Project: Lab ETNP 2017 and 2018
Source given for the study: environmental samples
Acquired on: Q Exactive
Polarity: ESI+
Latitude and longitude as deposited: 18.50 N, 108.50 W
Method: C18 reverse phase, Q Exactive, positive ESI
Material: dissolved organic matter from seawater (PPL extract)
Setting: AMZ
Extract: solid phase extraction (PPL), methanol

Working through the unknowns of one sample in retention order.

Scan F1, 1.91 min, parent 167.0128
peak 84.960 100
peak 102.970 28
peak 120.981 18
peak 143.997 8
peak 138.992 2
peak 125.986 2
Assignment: Reads as inorganic or metal-containing ion. Estimated probability 0.80.

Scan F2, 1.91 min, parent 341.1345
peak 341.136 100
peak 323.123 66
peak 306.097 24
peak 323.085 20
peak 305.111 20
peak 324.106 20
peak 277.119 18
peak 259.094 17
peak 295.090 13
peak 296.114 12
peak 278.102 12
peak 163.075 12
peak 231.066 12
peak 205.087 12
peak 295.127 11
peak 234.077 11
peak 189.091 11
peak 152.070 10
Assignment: The ion is C15H21N2O7+. A better scan would help confirm this. Estimated probability 0.98.
Peaks: 341.136 C15H21N2O7+ precursor; 323.123 C15H19N2O6+; 306.097 C15H16NO6+; 296.114 C14H18NO6+; 278.102 C14H16NO5+; 277.119 C14H17N2O4+; 231.066 C13H11O4+; 205.087 C12H13O3+; 189.091 C12H13O2+; 163.075 C10H11O2+; 152.070 C8H10NO2+

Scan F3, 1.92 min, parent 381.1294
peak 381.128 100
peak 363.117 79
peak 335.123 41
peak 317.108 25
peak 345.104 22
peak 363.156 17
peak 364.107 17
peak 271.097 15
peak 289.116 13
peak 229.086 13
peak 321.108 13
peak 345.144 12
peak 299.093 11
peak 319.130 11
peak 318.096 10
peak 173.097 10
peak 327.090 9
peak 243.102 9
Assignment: Best ion formula, uncertain: C17H21N2O8+. A better scan would help confirm this.

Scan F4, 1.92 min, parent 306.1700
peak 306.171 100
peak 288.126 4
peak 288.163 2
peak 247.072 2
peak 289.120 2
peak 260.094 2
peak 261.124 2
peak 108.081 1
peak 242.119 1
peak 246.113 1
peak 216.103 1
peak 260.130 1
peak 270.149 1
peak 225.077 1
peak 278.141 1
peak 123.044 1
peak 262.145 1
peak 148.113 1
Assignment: Likely formula C17H23NO4 ([M+H]+, ion C17H24NO4+).

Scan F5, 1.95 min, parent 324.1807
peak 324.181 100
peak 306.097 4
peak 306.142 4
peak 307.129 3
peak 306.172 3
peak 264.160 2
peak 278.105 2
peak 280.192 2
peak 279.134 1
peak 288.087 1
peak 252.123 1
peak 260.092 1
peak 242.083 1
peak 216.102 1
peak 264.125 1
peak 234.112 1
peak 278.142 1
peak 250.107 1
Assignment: Best ion formula, uncertain: C17H26NO5+. A better scan would help confirm this.

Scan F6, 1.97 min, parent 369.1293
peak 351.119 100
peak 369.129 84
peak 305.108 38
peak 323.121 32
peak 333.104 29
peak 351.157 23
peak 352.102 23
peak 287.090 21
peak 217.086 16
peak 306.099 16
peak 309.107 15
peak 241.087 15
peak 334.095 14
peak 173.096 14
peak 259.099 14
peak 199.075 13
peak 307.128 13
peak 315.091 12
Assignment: The ion is C16H21N2O8+.

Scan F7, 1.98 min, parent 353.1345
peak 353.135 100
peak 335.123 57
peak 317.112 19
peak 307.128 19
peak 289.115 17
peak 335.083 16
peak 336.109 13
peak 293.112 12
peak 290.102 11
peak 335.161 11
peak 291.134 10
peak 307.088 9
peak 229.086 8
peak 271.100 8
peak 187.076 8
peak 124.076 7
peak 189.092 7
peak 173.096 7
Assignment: Best ion formula, uncertain: C16H21N2O7+.

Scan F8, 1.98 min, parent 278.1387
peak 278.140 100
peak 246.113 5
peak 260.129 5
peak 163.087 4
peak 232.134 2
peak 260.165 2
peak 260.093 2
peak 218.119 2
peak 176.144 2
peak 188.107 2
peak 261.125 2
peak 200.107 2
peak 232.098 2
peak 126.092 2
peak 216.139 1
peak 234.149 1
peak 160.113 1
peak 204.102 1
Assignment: Likely formula C15H19NO4 ([M+H]+, ion C15H20NO4+). Estimated probability 0.79.
Peaks: 278.140 C15H20NO4+ precursor; 260.129 C15H18NO3+; 246.113 C14H16NO3+; 234.149 C14H20NO2+; 232.134 C14H18NO2+; 232.098 C13H14NO3+; 218.119 C13H16NO2+; 216.139 C14H18NO+; 204.102 C12H14NO2+; 200.107 C13H14NO+; 188.107 C12H14NO+; 176.144 C12H18N+; 160.113 C11H14N+; 126.092 C7H12NO+
